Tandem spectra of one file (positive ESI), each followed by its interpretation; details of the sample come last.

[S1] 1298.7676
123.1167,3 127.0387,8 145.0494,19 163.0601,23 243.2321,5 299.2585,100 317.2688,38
Tentative composition C60H116NO28+. Retention time: 594 s.
Peak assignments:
- 127.0387 C6H7O3+
- 145.0494 C6H9O4+
- 163.0601 C6H11O5+
- 243.2321 C15H31O2+
- 299.2585 C18H35O3+
- 317.2688 C18H37O4+

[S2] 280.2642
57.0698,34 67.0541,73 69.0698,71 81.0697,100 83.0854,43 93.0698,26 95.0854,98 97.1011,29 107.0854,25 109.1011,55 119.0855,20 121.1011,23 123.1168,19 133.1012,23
Composition C18H34NO+; not identified further. Likely class: Fatty Acyls. Retention time: 592 s.
Peak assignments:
- 57.0698 C4H9+
- 67.0541 C5H7+
- 69.0698 C5H9+
- 81.0697 C6H9+
- 83.0854 C6H11+
- 93.0698 C7H9+
- 95.0854 C7H11+
- 97.1011 C7H13+
- 107.0854 C8H11+
- 109.1011 C8H13+
- 119.0855 C9H11+
- 121.1011 C9H13+
- 123.1168 C9H15+
- 133.1012 C10H13+

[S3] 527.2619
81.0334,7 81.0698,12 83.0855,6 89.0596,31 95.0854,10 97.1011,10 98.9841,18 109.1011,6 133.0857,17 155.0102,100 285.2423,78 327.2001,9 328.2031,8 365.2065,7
Tentatively the lipid LPI 14:0 (C23H45O12P, [M+H-H2O]+). Retention time: 582 s.
Peak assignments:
- 81.0334 C5H5O+
- 81.0698 C6H9+
- 83.0855 C6H11+
- 89.0596 C4H9O2+
- 95.0854 C7H11+
- 97.1011 C7H13+
- 98.9841 H4O4P+
- 109.1011 C8H13+
- 133.0857 C6H13O3+
- 155.0102 C3H8O5P+
- 285.2423 C17H33O3+
- 327.2001 C14H31O8+

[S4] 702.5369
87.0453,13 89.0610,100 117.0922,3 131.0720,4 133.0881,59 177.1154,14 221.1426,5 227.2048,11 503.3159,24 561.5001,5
Tentative composition C35H76NO12+. Retention time: 592 s.

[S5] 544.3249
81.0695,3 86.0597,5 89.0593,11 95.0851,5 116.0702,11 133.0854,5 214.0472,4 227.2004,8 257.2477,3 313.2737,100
Tentative composition C24H51NO10P+. Retention time: 597 s.
Peak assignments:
- 89.0593 C4H9O2+
- 95.0851 C7H11+
- 133.0854 C6H13O3+
- 214.0472 C5H13NO6P+
- 227.2004 C14H27O2+
- 313.2737 C19H37O3+

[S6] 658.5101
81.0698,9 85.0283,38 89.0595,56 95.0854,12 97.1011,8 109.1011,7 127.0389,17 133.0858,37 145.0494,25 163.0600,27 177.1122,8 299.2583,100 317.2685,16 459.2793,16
C33H72NO11+; most likely C33H68O11 as [M+NH4]+. No structure assigned. Retention time: 595 s.
Peak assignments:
- 81.0698 C6H9+
- 85.0283 C4H5O2+
- 89.0595 C4H9O2+
- 95.0854 C7H11+
- 97.1011 C7H13+
- 109.1011 C8H13+
- 127.0389 C6H7O3+
- 133.0858 C6H13O3+
- 145.0494 C6H9O4+
- 163.0600 C6H11O5+
- 177.1122 C8H17O4+
- 299.2583 C18H35O3+
- 317.2685 C18H37O4+
- 459.2793 C20H43O11+
Possible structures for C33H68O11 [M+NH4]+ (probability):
- 0.14 C13-Alcohol-10-ethoxylate, CCCCCCCCCCCCCOCCOCCOCCOCCOCCOCCOCCOCCOCCOCCO
- 0.86 something else

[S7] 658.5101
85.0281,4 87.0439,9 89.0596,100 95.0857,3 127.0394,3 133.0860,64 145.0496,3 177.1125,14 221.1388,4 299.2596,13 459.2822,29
C33H72NO11+; most likely C33H68O11 as [M+NH4]+. No structure assigned. Likely class: Organooxygen compounds. Retention time: 581 s.
Peak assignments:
- 85.0281 C4H5O2+
- 87.0439 C4H7O2+
- 89.0596 C4H9O2+
- 133.0860 C6H13O3+
- 177.1125 C8H17O4+
- 299.2596 C21H33N+•
Possible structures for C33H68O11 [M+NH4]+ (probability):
- 0.23 C13-Alcohol-10-ethoxylate, CCCCCCCCCCCCCOCCOCCOCCOCCOCCOCCOCCOCCOCCOCCO
- 0.20 CCCCCCCCCCCC(C)OCCOCCOCCOCCOCCOCCOCCOCCOCCOCCO
- 0.05 CC(C)CCCCCCCCCCOCCOCCOCCOCCOCCOCCOCCOCCOCCOCCO
- 0.52 something else

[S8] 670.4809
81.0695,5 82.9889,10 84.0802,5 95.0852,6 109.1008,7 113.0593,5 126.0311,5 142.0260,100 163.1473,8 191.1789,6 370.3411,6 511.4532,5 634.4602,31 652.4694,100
Mass differences fit H2O to 652.4694, 2 H2O to 634.4602. Ranked ion formulas (unconfirmed): C37H69NO7P+ (92% of fragment height); C39H64N3O6+ (87% of fragment height). The first would be C37H68NO7P as [M+H]+. If C37H69NO7P+: fragment formulas: 652.4694 C37H67NO6P+, 634.4602 C37H65NO5P+, 191.1789 C14H23+, 163.1473 C12H19+, 142.0260 C2H9NO4P+, 126.0311 C2H9NO3P+, 113.0593 C6H9O2+, 109.1008 C8H13+, 95.0852 C7H11+, 84.0802 C5H10N+, 82.9889 H4O3P+, 81.0695 C6H9+. Retention time: 600 s.

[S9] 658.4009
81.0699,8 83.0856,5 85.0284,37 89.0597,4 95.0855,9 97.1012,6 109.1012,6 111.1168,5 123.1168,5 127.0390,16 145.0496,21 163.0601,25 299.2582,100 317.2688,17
Tentative composition C30H60NO14+. Retention time: 594 s.
Peak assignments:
- 81.0699 C6H9+
- 83.0856 C6H11+
- 85.0284 C4H5O2+
- 89.0597 C4H9O2+
- 95.0855 C7H11+
- 97.1012 C7H13+
- 109.1012 C8H13+
- 111.1168 C8H15+
- 123.1168 C9H15+
- 127.0390 C6H7O3+
- 145.0496 C6H9O4+
- 163.0601 C6H11O5+
- 299.2582 C18H35O3+
- 317.2688 C18H37O4+

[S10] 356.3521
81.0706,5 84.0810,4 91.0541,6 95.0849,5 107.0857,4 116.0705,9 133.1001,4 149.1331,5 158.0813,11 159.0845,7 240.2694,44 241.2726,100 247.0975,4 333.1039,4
Tentative composition C22H46NO2+. Some main peaks are unassigned, so the spectrum may be mixed. Retention time: 589 s.

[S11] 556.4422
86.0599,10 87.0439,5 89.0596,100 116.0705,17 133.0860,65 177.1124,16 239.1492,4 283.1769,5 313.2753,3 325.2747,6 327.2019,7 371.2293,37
[M+NH4]+ of C28H58O9; probably Octaethylene glycol monododecyl ether, CCCCCCCCCCCCOCCOCCOCCOCCOCCOCCOCCOCCO or a near isomer. Likely class: Organooxygen compounds. Retention time: 599 s.
Peak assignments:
- 87.0439 C4H7O2+
- 89.0596 C4H9O2+
- 133.0860 C6H13O3+
- 177.1124 C8H17O4+
- 327.2019 C14H31O8+
Possible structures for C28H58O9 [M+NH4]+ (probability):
- 0.73 Octaethylene glycol monododecyl ether, CCCCCCCCCCCCOCCOCCOCCOCCOCCOCCOCCOCCO
- 0.27 something else

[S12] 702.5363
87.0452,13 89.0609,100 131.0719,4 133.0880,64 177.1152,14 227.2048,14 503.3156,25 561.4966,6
Tentative composition C35H76NO12+. Retention time: 599 s.

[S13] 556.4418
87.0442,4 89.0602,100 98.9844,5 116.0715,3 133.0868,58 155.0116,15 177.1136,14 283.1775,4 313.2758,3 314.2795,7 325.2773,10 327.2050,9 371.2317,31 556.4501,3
[M+NH4]+ of C28H58O9; a weak lead is Octaethylene glycol monododecyl ether, CCCCCCCCCCCCOCCOCCOCCOCCOCCOCCOCCOCCO or something close to it. Likely class: Organooxygen compounds. A better scan would help confirm this. Retention time: 583 s.
Peak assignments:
- 87.0442 C4H7O2+
- 89.0602 C4H9O2+
- 133.0868 C6H13O3+
Possible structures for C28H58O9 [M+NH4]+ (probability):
- 0.66 Octaethylene glycol monododecyl ether, CCCCCCCCCCCCOCCOCCOCCOCCOCCOCCOCCOCCO
- 0.34 something else

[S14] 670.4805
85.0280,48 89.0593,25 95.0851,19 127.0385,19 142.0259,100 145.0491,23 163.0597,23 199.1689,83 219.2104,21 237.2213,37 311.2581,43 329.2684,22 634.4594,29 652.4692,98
Mass differences fit H2O to 652.4692, 2 H2O to 634.4594. By mass alone: 95.0851 C7H11+, 89.0593 C4H9O2+, 85.0280 C4H5O2+. Commonly read as 89.0593 (polyethylene glycol unit), though other structures fit. Retention time: 583 s.

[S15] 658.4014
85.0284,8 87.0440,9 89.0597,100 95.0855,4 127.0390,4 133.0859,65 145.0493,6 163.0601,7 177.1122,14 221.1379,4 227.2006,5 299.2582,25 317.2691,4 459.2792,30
Tentative composition C30H60NO14+. Retention time: 601 s.
Peak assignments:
- 85.0284 C4H5O2+
- 87.0440 C4H7O2+
- 89.0597 C4H9O2+
- 127.0390 C6H7O3+
- 133.0859 C6H13O3+
- 145.0493 C6H9O4+
- 163.0601 C6H11O5+
- 177.1122 C8H17O4+
- 227.2006 C14H27O2+
- 299.2582 C18H35O3+
- 317.2691 C18H37O4+
- 459.2792 C20H43O11+

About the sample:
Sample origin: Streptomyces coelicolor
Acquired on: Orbitrap ID-X
Study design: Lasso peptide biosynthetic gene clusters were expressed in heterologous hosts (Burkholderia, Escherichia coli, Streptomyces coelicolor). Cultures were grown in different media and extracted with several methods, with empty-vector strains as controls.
Method: Orbitrap ID-X LC-MS/MS
Extract: butanol
Study: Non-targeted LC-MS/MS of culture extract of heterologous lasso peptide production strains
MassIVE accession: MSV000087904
